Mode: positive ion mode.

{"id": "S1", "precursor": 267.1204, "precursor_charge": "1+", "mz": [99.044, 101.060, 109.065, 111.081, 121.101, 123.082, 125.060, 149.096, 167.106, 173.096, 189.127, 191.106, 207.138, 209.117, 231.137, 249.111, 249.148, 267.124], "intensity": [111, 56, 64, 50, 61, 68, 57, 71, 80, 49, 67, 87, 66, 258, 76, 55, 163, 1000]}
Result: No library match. No formula scored well. Losses from the precursor: H2O to 249.111. By mass alone: 125.060 C7H9O2+, 121.101 C9H13+, 111.081 C7H11O+, 109.065 C7H9O+, 101.060 C5H9O2+, 99.044 C5H7O2+. RT = 119 s

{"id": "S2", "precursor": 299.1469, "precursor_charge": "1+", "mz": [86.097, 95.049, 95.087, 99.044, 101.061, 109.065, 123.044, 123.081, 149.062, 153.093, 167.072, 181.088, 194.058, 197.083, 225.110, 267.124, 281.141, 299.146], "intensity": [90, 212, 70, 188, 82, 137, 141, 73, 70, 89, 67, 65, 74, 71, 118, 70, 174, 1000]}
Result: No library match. No formula scored well. By mass alone: 109.065 C7H9O+, 99.044 C5H7O2+, 95.049 C6H7O+, 86.097 C5H12N+. Commonly read as 86.097 (leucine or isoleucine immonium), though other structures fit. RT = 118 s

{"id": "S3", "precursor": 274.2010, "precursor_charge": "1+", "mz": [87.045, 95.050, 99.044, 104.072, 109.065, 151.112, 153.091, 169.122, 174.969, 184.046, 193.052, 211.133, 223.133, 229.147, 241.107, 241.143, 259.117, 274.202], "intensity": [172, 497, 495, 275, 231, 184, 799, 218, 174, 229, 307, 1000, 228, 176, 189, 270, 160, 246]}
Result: Likely formula C14H24O4 ([M+NH4]+, ion C14H28NO4+). Some main peaks are unassigned, so the spectrum may be mixed. RT = 119 s

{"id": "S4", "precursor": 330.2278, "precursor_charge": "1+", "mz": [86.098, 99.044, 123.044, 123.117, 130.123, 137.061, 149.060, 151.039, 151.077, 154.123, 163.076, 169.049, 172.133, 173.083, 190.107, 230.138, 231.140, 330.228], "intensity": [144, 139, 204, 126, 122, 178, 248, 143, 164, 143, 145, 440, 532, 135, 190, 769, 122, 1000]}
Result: Likely formula C17H31NO5 ([M+H]+, ion C17H32NO5+). This scan alone may not settle the call. Confidence 0.73. RT = 124 s.
Possible structures for C17H31NO5 [M+H]+ (probability): CCOC(=O)CCC(=O)OCCN1C(C)(C)CC(O)CC1(C)C (in silico) (0.11) | CCOC(=O)CCC(=O)OC(C)N1C(C)(C)CC(O)CC1(C)C (0.06) | none of these (0.83)
Peak formulas, by exact mass: 330.228: C17H32NO5+ precursor | 230.138: C11H20NO4+ loss of C6H12O | 190.107: C8H16NO4+ loss of C9H16O | 173.083: C11H11NO+• | 172.133: C9H18NO2+ loss of C8H14O3 | 169.049: C8H9O4+ loss of C9H23NO | 163.076: C10H11O2+ loss of C7H21NO3 | 154.123: C9H16NO+ loss of C8H16O4 | 151.039: C8H7O3+ loss of C9H25NO2 | 149.060: C9H9O2+ loss of C8H23NO3 | 130.123: C7H16NO+ | 123.117: C9H15+ | 123.044: C7H7O2+ | 99.044: C5H7O2+

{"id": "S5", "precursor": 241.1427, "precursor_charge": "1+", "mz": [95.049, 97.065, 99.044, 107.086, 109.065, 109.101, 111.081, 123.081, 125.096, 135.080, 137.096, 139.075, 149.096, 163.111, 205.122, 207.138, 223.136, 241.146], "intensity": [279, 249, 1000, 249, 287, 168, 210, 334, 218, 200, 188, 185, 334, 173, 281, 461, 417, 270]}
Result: Likely formula C13H20O4 ([M+H]+, ion C13H21O4+). Confidence 0.84. RT = 128 s.
Peak formulas, by exact mass: 241.146: C13H21O4+ precursor | 205.122: C13H17O2+ loss of 2 H2O | 163.111: C11H15O+ loss of C2H6O3 | 149.096: C10H13O+ loss of C3H8O3 | 139.075: C8H11O2+ loss of C5H10O2 | 137.096: C9H13O+ loss of C4H8O3 | 135.080: C9H11O+ loss of C4H10O3 | 111.081: C7H11O+ loss of C6H10O3 | 109.101: C8H13+ loss of C5H8O4 | 109.065: C7H9O+ loss of C6H12O3 | 107.086: C8H11+ loss of C5H10O4 | 99.044: C5H7O2+ loss of C8H14O2 | 97.065: C6H9O+ loss of C7H12O3 | 95.049: C6H7O+ loss of C7H14O3

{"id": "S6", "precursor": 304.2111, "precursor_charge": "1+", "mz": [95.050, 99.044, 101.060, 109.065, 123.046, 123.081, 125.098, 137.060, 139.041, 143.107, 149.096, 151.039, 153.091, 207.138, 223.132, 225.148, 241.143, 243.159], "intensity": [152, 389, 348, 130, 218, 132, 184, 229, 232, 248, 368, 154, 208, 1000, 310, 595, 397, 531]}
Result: Likely formula C15H26O5 ([M+NH4]+, ion C15H30NO5+). This scan alone may not settle the call. Confidence 0.70. RT = 125 s.
Peak formulas, by exact mass: 243.159: C13H23O4+ loss of C2H7NO | 241.143: C13H21O4+ loss of C2H9NO | 225.148: C13H21O3+ loss of C2H9NO2 | 223.132: C13H19O3+ loss of C2H11NO2 | 207.138: C13H19O2+ loss of C2H11NO3 | 153.091: C9H13O2+ loss of C6H17NO3 | 151.039: C8H7O3+ loss of C7H23NO2 | 149.096: C10H13O+ loss of C5H17NO4 | 143.107: C8H15O2+ loss of C7H15NO3 | 137.060: C8H9O2+ loss of C7H21NO3 | 109.065: C7H9O+ loss of C8H21NO4 | 101.060: C5H9O2+ | 99.044: C5H7O2+ | 95.050: C6H7O+

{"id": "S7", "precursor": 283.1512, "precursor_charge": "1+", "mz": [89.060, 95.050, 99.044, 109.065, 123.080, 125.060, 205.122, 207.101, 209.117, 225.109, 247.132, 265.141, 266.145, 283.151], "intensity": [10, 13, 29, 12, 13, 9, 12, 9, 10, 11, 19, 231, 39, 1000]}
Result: Likely formula C13H24O5 ([M+Na]+, ion C13H24NaO5+). Confidence 0.75. RT = 121 s.
Peak formulas, by exact mass: 283.151: C13H24NaO5+ precursor | 265.141: C13H22NaO4+ loss of H2O | 225.109: C10H18NaO4+ loss of C3H6O | 209.117: C12H17O3+ loss of CH7NaO2 | 205.122: C13H17O2+ loss of H7NaO3 | 125.060: C7H9O2+ loss of C6H15NaO3 | 109.065: C7H9O+ loss of C6H15NaO4 | 99.044: C5H7O2+ loss of C8H17NaO3 | 95.050: C6H7O+ loss of C7H17NaO4 | 89.060: C4H9O2+ loss of C9H15NaO3

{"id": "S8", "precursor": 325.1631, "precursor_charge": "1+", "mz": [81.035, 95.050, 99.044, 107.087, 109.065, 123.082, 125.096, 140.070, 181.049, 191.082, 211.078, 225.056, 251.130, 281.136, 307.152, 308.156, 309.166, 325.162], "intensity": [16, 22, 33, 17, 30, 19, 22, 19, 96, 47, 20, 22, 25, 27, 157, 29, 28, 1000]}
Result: Best ion formula, uncertain: C15H26NaO6+. This scan alone may not settle the call. RT = 125 s

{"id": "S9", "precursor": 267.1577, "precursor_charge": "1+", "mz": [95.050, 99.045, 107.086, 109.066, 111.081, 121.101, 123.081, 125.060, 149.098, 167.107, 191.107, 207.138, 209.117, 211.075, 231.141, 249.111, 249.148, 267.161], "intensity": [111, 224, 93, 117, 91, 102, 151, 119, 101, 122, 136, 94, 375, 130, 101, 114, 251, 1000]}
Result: Likely formula C15H22O4 ([M+H]+, ion C15H23O4+). Confidence 0.79. RT = 117 s.
Peak formulas, by exact mass: 267.161: C15H23O4+ precursor | 249.148: C15H21O3+ loss of H2O | 209.117: C12H17O3+ loss of C3H6O | 207.138: C13H19O2+ loss of C2H4O2 | 191.107: C12H15O2+ loss of C3H8O2 | 167.107: C10H15O2+ loss of C5H8O2 | 125.060: C7H9O2+ loss of C8H14O2 | 121.101: C9H13+ loss of C6H10O4 | 111.081: C7H11O+ loss of C8H12O3 | 107.086: C8H11+ loss of C7H12O4 | 95.050: C6H7O+ loss of C9H16O3

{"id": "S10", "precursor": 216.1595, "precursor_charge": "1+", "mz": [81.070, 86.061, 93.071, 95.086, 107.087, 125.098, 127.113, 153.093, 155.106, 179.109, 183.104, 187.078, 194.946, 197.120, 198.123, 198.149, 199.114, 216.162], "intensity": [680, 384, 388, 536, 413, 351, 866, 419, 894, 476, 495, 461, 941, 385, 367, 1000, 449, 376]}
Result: The ion is C11H22NO3+. RT = 125 s

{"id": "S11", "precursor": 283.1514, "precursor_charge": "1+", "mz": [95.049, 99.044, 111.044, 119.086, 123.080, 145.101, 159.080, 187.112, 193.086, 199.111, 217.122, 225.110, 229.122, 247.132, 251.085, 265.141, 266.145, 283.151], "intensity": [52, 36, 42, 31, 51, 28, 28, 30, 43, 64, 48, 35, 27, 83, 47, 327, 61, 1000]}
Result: Best ion formula, uncertain: C13H24NaO5+. This scan alone may not settle the call. Confidence 0.81. RT = 127 s.
Peak formulas, by exact mass: 283.151: C13H24NaO5+ precursor | 265.141: C13H22NaO4+ loss of H2O | 225.110: C10H18NaO4+ loss of C3H6O | 187.112: C13H15O+ loss of H9NaO4 | 159.080: C11H11O+ loss of C2H13NaO4 | 145.101: C11H13+ loss of C2H11NaO5 | 119.086: C9H11+ loss of C4H13NaO5 | 111.044: C6H7O2+ loss of C7H17NaO3 | 99.044: C5H7O2+ loss of C8H17NaO3 | 95.049: C6H7O+ loss of C7H17NaO4

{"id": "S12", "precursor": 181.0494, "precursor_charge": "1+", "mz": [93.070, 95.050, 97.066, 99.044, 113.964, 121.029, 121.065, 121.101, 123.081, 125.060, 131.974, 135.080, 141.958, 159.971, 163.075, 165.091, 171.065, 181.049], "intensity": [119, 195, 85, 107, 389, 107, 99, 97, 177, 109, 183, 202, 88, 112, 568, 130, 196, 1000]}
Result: The ion is C9H9O4+. RT = 125 s

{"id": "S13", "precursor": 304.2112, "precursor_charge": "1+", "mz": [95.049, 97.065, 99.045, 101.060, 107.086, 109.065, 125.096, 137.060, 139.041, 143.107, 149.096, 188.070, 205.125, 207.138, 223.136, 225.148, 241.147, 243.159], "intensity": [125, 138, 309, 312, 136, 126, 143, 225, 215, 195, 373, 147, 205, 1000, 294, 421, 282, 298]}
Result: Likely formula C15H26O5 ([M+NH4]+, ion C15H30NO5+). This scan alone may not settle the call. Confidence 0.76. RT = 120 s.
Peak formulas, by exact mass: 243.159: C13H23O4+ loss of C2H7NO | 225.148: C13H21O3+ loss of C2H9NO2 | 207.138: C13H19O2+ loss of C2H11NO3 | 149.096: C10H13O+ loss of C5H17NO4 | 143.107: C8H15O2+ loss of C7H15NO3 | 137.060: C8H9O2+ loss of C7H21NO3 | 109.065: C7H9O+ loss of C8H21NO4 | 107.086: C8H11+ loss of C7H19NO5 | 101.060: C5H9O2+ | 99.045: C5H7O2+ | 97.065: C6H9O+ | 95.049: C6H7O+

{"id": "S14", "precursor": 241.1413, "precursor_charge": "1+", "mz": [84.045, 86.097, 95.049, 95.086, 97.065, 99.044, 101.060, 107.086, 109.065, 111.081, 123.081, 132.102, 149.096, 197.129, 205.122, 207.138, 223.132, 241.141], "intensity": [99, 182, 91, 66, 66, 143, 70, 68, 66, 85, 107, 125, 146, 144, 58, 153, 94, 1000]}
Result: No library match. No formula scored well. By mass alone: 149.096 C10H13O+, 132.102 C6H14NO2+, 101.060 C5H9O2+, 86.097 C5H12N+. Commonly read as 86.097 (leucine or isoleucine immonium), though other structures fit. RT = 119 s

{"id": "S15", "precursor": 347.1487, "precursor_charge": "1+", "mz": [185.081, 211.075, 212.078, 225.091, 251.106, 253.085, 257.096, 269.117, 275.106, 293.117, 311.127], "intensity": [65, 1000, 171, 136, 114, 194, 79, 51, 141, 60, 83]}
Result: [M+H]+ of C19H22O6; a weak lead is Oc1ccc2cc1-c1cc(ccc1O)CC(O)C(O)CC(O)C(O)C2 or something close to it. Confidence 0.51. RT = 118 s.
Possible structures for C19H22O6 [M+H]+ (probability): Oc1ccc2cc1-c1cc(ccc1O)CC(O)C(O)CC(O)C(O)C2 (0.35) | Oc1ccc2cc1-c1cc(ccc1O)CC(O)C(O)C(O)CC(O)C2 (0.11) | none of these (0.54)
Peak formulas, by exact mass: 311.127: C19H19O4+ loss of 2 H2O | 293.117: C19H17O3+ loss of 3 H2O | 275.106: C19H15O2+ loss of H8O4 | 269.117: C17H17O3+ loss of C2H6O3 | 257.096: C19H13O+ loss of H10O5 | 253.085: C16H13O3+ loss of C3H10O3 | 251.106: C17H15O2+ loss of C2H8O4 | 225.091: C15H13O2+ loss of C4H10O4 | 211.075: C14H11O2+ loss of C5H12O4 | 185.081: C9H13O4+ loss of C10H10O2

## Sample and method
Listed for the study as a whole: Homo sapiens, environmental samples
MS platform: Orbitrap (Q-Exactive)
Preparation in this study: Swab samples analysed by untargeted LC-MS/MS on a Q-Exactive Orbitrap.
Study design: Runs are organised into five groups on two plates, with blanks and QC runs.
Sample metadata: material: swab
MassIVE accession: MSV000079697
